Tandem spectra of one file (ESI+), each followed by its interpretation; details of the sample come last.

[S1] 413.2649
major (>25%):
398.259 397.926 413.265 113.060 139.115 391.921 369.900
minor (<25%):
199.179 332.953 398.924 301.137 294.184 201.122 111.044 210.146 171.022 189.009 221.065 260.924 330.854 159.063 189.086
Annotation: Unassigned. RT 12.6 min.

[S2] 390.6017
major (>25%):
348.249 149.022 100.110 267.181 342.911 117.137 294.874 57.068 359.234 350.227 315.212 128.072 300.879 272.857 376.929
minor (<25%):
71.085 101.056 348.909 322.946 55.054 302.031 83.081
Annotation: Unknown. RT 12.6 min.

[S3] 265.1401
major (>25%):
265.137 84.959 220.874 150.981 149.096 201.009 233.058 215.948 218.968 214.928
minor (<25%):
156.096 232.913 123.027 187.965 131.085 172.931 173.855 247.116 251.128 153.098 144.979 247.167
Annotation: Unknown. RT 12.6 min.

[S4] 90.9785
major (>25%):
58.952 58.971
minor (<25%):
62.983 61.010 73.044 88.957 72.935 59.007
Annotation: Likely inorganic or metal-containing ion. Estimated probability 0.80. RT 12.7 min.

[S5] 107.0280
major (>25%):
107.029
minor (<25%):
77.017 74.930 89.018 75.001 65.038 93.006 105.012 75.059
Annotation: Mass differences fit H2O to 89.018, CH2O to 77.017, CH4O to 75.001. RT 12.7 min.

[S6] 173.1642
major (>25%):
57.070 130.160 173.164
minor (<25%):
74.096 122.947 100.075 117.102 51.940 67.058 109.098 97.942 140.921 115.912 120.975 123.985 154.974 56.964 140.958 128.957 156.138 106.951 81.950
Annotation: Mass differences fit C4H8 to 117.102. Likely formula C9H20N2O ([M+H]+, ion C9H21N2O+). This spectrum alone may not be enough to confirm it. Estimated probability 0.70. RT 12.7 min.
Ranked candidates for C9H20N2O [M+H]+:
  1,1-dibutylurea, CCCCN(CCCC)C(N)=O 0.18
  something else 0.82

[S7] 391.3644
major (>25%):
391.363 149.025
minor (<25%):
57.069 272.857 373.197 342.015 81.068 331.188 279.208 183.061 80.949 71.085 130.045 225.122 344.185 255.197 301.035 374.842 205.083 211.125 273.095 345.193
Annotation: Best ion formula, uncertain: C23H48N2NaO+. This ion alone may not settle the call. RT 12.7 min.

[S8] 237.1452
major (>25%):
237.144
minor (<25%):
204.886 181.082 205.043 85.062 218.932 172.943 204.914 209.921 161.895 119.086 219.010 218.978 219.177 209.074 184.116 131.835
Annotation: Mass differences fit C4H8 to 181.082. Best ion formula, uncertain: C12H22NaO3+. This ion alone may not settle the call. RT 12.8 min.

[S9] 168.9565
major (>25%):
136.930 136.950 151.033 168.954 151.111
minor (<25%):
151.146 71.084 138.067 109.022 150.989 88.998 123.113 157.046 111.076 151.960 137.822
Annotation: Likely inorganic or metal-containing ion. Estimated probability 0.80. RT 12.8 min.

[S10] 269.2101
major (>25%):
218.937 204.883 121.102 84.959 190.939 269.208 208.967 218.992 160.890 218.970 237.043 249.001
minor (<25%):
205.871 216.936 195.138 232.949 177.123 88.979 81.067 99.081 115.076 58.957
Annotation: Best ion formula, uncertain: C16H29O3+. Much of the strong signal is not assigned to this ion. RT 12.8 min.

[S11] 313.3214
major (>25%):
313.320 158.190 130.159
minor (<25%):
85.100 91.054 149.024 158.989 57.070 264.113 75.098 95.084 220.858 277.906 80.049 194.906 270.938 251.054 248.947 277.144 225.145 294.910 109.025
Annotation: Tentative formulas, best first: C19H41N2O+ (46% of fragment height). RT 12.8 min.

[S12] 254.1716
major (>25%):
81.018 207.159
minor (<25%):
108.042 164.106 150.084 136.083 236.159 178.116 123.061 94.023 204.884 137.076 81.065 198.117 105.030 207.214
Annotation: Best ion formula, uncertain: C12H25NNaO3+. Estimated probability 0.51. RT 12.8 min.

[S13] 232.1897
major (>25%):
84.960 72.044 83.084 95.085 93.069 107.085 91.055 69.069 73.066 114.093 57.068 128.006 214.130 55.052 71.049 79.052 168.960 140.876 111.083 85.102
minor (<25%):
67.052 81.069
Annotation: Best ion formula, uncertain: C12H26NO3+. Much of the strong signal is not assigned to this ion. RT 12.9 min.

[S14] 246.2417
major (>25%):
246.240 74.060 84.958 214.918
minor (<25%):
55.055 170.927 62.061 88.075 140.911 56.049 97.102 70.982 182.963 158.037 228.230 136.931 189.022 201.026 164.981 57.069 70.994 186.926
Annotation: Ion formula C14H32NO2+; adduct and structure open. RT 12.9 min.

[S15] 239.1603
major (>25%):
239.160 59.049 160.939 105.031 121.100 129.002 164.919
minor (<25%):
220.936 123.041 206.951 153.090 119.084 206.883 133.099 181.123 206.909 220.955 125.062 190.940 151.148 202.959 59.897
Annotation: No confident match or formula. RT 12.9 min.

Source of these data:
Sample origin: Mus musculus
Acquired on: 6545 Q-TOF LC/MS
Study design: Bronchoalveolar lavage fluid from mice with or without induced acute respiratory distress syndrome (ARDS) was profiled by untargeted metabolomics. ARDS mice were treated with engineered extracellular vesicles carrying IL10 or IL4, compared with LPS-only and sham groups and healthy controls.
Health: healthy
Latitude and longitude as deposited: 40.00 N, 83.02 W
Extract: chloroform-methanol-water (1:3:1)
Treatment: untreated
Material: bronchoalveolar lavage fluid
Project: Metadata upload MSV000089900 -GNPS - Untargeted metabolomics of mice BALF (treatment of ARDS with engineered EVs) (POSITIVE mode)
